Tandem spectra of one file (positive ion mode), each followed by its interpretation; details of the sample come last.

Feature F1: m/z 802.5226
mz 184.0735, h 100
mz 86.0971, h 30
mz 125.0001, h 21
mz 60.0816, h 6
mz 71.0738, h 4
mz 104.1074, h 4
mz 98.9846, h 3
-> Ion formula probably C42H77NO11P+. Confidence 0.79. Collision energy 27.5.
Peak formulas, by exact mass: 184.0735: C5H15NO4P+; 125.0001: C2H6O4P+; 86.0971: C5H12N+; 60.0816: C3H10N+

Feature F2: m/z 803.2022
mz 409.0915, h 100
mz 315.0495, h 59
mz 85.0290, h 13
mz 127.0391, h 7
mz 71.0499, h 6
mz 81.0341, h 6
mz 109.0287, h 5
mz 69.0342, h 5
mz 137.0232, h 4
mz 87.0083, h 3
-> Ion formula probably C37H39O20+. Collision energy 27.5.

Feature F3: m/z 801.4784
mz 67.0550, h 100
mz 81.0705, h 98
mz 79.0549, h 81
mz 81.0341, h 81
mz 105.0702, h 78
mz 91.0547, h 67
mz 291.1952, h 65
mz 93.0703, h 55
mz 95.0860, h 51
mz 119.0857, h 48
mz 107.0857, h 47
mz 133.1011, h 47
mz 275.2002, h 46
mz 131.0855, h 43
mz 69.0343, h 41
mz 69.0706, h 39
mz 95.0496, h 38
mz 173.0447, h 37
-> By mass alone: 133.1011 C10H13+, 131.0855 C10H11+, 119.0857 C9H11+, 107.0857 C8H11+, 105.0702 C8H9+, 95.0860 C7H11+, 95.0496 C6H7O+, 93.0703 C7H9+, 91.0547 C7H7+, 81.0705 C6H9+, 81.0341 C5H5O+, 79.0549 C6H7+. Collision energy 27.5.

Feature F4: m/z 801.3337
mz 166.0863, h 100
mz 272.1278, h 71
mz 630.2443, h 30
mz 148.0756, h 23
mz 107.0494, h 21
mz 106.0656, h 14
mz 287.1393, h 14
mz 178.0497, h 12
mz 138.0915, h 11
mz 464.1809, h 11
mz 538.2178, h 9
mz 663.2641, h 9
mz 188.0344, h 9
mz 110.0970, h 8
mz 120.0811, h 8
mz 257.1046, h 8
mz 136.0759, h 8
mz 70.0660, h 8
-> By mass alone: 148.0756 C9H10NO+, 138.0915 C8H12NO+, 136.0759 C8H10NO+, 120.0811 C8H10N+, 110.0970 C7H12N+, 107.0494 C7H7O+, 106.0656 C7H8N+. Collision energy 27.5.

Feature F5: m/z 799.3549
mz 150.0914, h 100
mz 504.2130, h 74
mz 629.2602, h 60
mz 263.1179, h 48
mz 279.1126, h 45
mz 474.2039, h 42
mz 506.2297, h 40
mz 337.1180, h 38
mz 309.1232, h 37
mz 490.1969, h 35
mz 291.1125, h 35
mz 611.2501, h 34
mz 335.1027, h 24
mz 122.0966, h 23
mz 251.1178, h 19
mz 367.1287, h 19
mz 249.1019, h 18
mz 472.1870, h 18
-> Ion formula probably C43H51N4O11+. Confidence 0.63. Collision energy 27.5.
Peak formulas, by exact mass: 629.2602: C31H39N3O11+•; 506.2297: C28H32N3O6+; 504.2130: C28H30N3O6+; 490.1969: C24H30N2O9+•; 474.2039: C27H28N3O5+; 472.1870: C27H26N3O5+; 367.1287: C20H19N2O5+; 335.1027: C19H15N2O4+; 309.1232: C18H17N2O3+; 279.1126: C17H15N2O2+; 263.1179: C17H15N2O+; 251.1178: C16H15N2O+; 249.1019: C16H13N2O+; 150.0914: C9H12NO+; 122.0966: C8H12N+

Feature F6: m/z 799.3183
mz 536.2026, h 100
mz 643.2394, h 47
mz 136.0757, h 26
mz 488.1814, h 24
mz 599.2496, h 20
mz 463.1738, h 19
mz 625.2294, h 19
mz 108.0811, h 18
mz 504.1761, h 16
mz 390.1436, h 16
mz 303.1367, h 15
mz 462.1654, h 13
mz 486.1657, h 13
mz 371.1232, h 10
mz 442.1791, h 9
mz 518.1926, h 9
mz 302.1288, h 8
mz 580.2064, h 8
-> By mass alone: 136.0757 C8H10NO+, 108.0811 C7H10N+. Collision energy 27.5.

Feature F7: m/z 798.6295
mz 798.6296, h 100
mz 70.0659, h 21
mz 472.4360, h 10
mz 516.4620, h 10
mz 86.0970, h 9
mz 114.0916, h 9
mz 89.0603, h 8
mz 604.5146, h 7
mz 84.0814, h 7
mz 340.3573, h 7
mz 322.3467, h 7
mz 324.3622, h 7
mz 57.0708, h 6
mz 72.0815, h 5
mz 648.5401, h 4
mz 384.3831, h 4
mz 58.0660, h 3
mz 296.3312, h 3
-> By mass alone: 114.0916 C6H12NO+, 89.0603 C4H9O2+, 86.0970 C5H12N+, 84.0814 C5H10N+, 72.0815 C4H10N+. Collision energy 27.5.

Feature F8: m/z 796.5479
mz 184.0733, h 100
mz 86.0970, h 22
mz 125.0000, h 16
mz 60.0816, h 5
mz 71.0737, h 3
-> Likely formula C44H78NO9P ([M+H]+, ion C44H79NO9P+). Confidence 0.81. Collision energy 27.5.
Peak formulas, by exact mass: 184.0733: C5H15NO4P+; 125.0000: C2H6O4P+; 86.0970: C5H12N+; 60.0816: C3H10N+

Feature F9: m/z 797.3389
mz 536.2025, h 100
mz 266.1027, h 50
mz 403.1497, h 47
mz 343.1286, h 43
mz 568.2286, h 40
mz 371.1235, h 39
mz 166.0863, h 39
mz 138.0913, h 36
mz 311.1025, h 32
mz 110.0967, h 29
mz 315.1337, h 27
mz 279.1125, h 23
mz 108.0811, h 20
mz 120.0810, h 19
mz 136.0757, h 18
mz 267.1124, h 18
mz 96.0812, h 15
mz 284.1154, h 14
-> By mass alone: 138.0913 C8H12NO+, 136.0757 C8H10NO+, 120.0810 C8H10N+, 110.0967 C7H12N+, 108.0811 C7H10N+, 96.0812 C6H10N+. Collision energy 27.5.

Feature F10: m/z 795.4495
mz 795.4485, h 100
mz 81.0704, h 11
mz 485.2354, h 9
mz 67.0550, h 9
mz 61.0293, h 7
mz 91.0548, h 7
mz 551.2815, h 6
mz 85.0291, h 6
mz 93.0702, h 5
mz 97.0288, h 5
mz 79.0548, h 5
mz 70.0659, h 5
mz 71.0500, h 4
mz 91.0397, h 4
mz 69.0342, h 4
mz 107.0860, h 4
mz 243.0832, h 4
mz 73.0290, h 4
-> By mass alone: 107.0860 C8H11+, 97.0288 C5H5O2+, 93.0702 C7H9+, 91.0548 C7H7+, 91.0397 C3H7O3+, 85.0291 C4H5O2+, 81.0704 C6H9+, 79.0548 C6H7+, 73.0290 C3H5O2+. Collision energy 27.5.

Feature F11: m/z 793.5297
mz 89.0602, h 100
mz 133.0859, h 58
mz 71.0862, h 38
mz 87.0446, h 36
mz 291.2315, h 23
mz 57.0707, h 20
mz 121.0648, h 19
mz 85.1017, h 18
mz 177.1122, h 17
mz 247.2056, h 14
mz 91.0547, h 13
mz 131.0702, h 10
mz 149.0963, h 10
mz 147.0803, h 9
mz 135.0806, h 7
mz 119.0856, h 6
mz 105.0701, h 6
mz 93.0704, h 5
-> [M+H]+ of C41H76O14; a weak lead is CCCCCCCCCc1ccc(OCCOCCOCCOCCOCCOCCOCCOCCOCCOCCOCCOCCOCCO)cc1 or something close to it. Confidence 0.52. Collision energy 27.5.
Peak formulas, by exact mass: 247.2056: C17H27O+; 177.1122: C8H17O4+; 149.0963: C10H13O+; 147.0803: C10H11O+; 135.0806: C9H11O+; 133.0859: C6H13O3+; 131.0702: C6H11O3+; 121.0648: C8H9O+; 119.0856: C9H11+; 105.0701: C8H9+; 93.0704: C7H9+; 91.0547: C7H7+; 89.0602: C4H9O2+; 87.0446: C4H7O2+; 85.1017: C6H13+; 71.0862: C5H11+; 57.0707: C4H9+
Possible structures for C41H76O14 [M+H]+ (probability): CCCCCCCCCc1ccc(OCCOCCOCCOCCOCCOCCOCCOCCOCCOCCOCCOCCOCCO)cc1 31%; CCC(C)CCC(CC)c1ccc(OCCOCCOCCOCCOCCOCCOCCOCCOCCOCCOCCOCCOCCO)cc1 5%; CCCCCCC(C)(C)c1ccc(OCCOCCOCCOCCOCCOCCOCCOCCOCCOCCOCCOCCOCCO)cc1 3%; other 61%

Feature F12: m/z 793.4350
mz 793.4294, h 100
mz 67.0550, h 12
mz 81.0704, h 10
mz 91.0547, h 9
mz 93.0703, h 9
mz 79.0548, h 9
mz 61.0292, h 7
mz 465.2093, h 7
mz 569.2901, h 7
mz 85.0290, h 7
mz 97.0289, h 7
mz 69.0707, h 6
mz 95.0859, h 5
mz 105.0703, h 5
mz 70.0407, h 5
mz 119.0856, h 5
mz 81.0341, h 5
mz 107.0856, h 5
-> By mass alone: 119.0856 C9H11+, 107.0856 C8H11+, 105.0703 C8H9+, 97.0289 C5H5O2+, 95.0859 C7H11+, 93.0703 C7H9+, 91.0547 C7H7+, 85.0290 C4H5O2+, 81.0704 C6H9+, 81.0341 C5H5O+, 79.0548 C6H7+, 70.0407 C2H4N3+. Collision energy 27.5.

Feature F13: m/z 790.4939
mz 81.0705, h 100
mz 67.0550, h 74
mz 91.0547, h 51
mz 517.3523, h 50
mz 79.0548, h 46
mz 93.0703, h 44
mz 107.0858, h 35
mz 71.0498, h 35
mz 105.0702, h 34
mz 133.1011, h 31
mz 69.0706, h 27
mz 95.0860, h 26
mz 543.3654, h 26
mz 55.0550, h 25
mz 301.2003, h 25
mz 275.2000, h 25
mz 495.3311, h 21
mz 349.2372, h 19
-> By mass alone: 133.1011 C10H13+, 107.0858 C8H11+, 105.0702 C8H9+, 95.0860 C7H11+, 93.0703 C7H9+, 91.0547 C7H7+, 81.0705 C6H9+, 79.0548 C6H7+, 71.0498 C4H7O+. Collision energy 27.5.

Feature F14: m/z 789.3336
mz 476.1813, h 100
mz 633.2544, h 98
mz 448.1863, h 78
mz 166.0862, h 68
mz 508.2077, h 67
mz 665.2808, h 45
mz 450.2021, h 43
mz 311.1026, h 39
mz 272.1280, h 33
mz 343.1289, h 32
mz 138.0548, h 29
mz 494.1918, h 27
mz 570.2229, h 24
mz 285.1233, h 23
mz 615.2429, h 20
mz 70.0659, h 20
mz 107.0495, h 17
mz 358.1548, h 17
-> By mass alone: 107.0495 C7H7O+. Collision energy 27.5.

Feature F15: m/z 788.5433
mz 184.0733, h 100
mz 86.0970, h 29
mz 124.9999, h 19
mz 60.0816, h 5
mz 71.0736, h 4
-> Probably PS 36:2, C42H78NO10P, as [M+H]+. Confidence 0.84. Collision energy 27.5.
Peak formulas, by exact mass: 184.0733: C5H15NO4P+; 124.9999: C2H6O4P+; 86.0970: C5H12N+; 60.0816: C3H10N+

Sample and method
Species named by the depositors: Cucurbita moschata
Mass spectrometer: Q Exactive
Title: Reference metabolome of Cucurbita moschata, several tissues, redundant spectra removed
